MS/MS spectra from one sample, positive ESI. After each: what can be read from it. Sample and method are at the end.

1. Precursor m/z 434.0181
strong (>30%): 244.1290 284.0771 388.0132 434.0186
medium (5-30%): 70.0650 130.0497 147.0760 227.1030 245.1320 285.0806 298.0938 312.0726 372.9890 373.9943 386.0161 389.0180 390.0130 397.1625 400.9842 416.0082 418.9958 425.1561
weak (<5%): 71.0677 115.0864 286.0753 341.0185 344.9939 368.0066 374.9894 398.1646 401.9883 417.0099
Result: Mass differences fit H2O to 416.0082, CH2O2 to 388.0132, CH4S to 386.0161. By mass alone: 130.0497 C5H8NO3+, 70.0650 C4H8N+. Commonly read as 70.0650 (proline immonium), though other structures fit. RT = 8.8 min

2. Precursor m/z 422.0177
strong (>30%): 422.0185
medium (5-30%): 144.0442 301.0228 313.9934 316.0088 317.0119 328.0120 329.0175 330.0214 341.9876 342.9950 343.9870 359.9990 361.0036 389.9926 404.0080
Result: Mass differences fit H2O to 404.0080, CH4O to 389.9926. RT = 9.0 min

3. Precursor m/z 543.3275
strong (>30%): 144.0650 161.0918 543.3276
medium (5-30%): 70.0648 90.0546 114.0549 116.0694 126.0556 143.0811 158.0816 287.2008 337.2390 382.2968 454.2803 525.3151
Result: Likely formula C27H46N2O9 ([M+H]+, ion C27H47N2O9+). Confidence 0.86. RT = 8.8 min.
Assigned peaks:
  70.0648: C4H8N+
  90.0546: C3H8NO2+
  114.0549: C5H8NO2+
  116.0694: C5H10NO2+
  126.0556: C6H8NO2+
  143.0811: C6H11N2O2+
  144.0650: C6H10NO3+
  158.0816: C7H12NO3+
  161.0918: C6H13N2O3+
  287.2008: C19H27O2+
  525.3151: C27H45N2O8+
  543.3276: precursor

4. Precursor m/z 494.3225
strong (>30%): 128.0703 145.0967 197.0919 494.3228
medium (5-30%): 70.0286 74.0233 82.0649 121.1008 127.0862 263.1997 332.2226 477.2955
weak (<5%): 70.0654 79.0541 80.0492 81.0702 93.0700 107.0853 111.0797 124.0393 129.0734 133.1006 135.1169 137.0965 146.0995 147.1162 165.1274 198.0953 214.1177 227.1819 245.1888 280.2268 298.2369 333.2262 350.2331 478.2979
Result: Ion formula probably C26H44N3O6+. Confidence 0.82. RT = 8.8 min.
Assigned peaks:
  70.0286: C3H4NO+
  74.0233: C2H4NO2+
  82.0649: C5H8N+
  107.0853: C8H11+
  121.1008: C9H13+
  124.0393: C6H6NO2+
  127.0862: C6H11N2O+
  128.0703: C6H10NO2+
  135.1169: C10H15+
  145.0967: C6H13N2O2+
  147.1162: C11H15+
  197.0919: C9H13N2O3+
  263.1997: C17H27O2+
  477.2955: C26H41N2O6+
  494.3228: precursor

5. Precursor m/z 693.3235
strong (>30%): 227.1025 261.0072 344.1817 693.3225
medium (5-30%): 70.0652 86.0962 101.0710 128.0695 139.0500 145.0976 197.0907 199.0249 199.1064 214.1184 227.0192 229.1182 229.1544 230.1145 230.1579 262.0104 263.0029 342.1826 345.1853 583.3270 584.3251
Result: By mass alone: 101.0710 C4H9N2O+, 86.0962 C5H12N+, 70.0652 C4H8N+. Commonly read as 70.0652 (proline immonium), though other structures fit. RT = 8.6 min

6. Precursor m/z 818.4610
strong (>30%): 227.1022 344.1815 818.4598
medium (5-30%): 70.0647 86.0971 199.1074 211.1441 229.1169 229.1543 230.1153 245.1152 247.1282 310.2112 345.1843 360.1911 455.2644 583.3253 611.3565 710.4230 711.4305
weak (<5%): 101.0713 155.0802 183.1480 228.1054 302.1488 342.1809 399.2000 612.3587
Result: By mass alone: 86.0971 C5H12N+, 70.0647 C4H8N+. RT = 8.4 min

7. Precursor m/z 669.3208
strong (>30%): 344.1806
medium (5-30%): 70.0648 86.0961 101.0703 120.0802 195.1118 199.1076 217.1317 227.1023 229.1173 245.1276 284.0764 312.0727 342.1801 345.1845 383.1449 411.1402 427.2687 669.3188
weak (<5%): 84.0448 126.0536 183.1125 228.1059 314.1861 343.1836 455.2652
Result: By mass alone: 120.0802 C8H10N+, 101.0703 C4H9N2O+, 86.0961 C5H12N+, 70.0648 C4H8N+. Commonly read as 70.0648 (proline immonium), though other structures fit. RT = 10.3 min

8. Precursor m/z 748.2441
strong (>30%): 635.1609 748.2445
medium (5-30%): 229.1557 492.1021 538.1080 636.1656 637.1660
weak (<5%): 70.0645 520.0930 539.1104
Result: By mass alone: 70.0645 C4H8N+. Tentative formulas, best first: C35H42NO17+ (score 0.16, explains 100%). RT = 9.4 min

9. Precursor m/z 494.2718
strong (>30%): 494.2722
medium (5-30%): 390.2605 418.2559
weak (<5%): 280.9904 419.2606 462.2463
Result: Likely formula C24H41NO8 ([M+Na]+, ion C24H41NNaO8+). Confidence 0.73. RT = 9.3 min.
Assigned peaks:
  462.2463: C23H37NNaO7+
  494.2722: precursor

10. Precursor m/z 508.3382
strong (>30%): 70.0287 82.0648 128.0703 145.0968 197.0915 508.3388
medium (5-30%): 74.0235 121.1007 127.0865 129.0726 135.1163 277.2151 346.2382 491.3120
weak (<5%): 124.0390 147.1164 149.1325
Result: By mass alone: 135.1163 C10H15+, 121.1007 C9H13+, 82.0648 C5H8N+, 74.0235 C2H4NO2+, 70.0287 C3H4NO+. Tentative formulas, best first: C27H46N3O6+ (score 0.24, explains 96%). RT = 9.3 min

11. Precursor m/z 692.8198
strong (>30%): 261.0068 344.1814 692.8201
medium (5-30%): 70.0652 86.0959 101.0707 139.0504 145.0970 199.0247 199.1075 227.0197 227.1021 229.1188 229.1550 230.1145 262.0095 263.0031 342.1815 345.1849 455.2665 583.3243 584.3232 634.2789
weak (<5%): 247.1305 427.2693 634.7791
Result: By mass alone: 101.0707 C4H9N2O+, 86.0959 C5H12N+, 70.0652 C4H8N+. Commonly read as 70.0652 (proline immonium), though other structures fit. RT = 8.6 min

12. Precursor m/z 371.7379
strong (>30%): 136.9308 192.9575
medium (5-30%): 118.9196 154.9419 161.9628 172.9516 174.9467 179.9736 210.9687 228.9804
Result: Likely inorganic or metal-containing ion. Confidence 0.80. RT = 23.0 min

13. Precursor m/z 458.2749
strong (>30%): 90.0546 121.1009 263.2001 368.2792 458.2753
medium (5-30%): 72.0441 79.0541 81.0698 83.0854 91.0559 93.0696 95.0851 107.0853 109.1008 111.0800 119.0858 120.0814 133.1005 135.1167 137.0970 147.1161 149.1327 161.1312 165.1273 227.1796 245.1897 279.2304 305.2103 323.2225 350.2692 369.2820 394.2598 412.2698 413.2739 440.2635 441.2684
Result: Likely formula C23H39NO8 ([M+H]+, ion C23H40NO8+). Confidence 0.85. RT = 9.1 min.
Assigned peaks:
  72.0441: C3H6NO+
  79.0541: C6H7+
  81.0698: C6H9+
  83.0854: C6H11+
  90.0546: C3H8NO2+
  93.0696: C7H9+
  95.0851: C7H11+
  107.0853: C8H11+
  109.1008: C8H13+
  111.0800: C7H11O+
  119.0858: C9H11+
  120.0814: C8H10N+
  121.1009: C9H13+
  133.1005: C10H13+
  135.1167: C10H15+
  147.1161: C11H15+
  149.1327: C11H17+
  161.1312: C12H17+
  165.1273: C11H17O+
  227.1796: C17H23+
  245.1897: C17H25O+
  263.2001: C17H27O2+
  279.2304: C18H31O2+
  305.2103: C19H29O3+
  350.2692: C21H36NO3+
  368.2792: C21H38NO4+
  394.2598: C22H36NO5+
  412.2698: C22H38NO6+
  440.2635: C23H38NO7+
  458.2753: precursor

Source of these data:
Source: Burkholderia
MS platform: impact
This injection: time: 24 h; medium: LB; strain: Burkholderia cenocepacia C5424; extract: solid-phase extraction
Title: Burkholderia trimethoprim LB
Tags: Burkholderia, Trimethoprim
Repository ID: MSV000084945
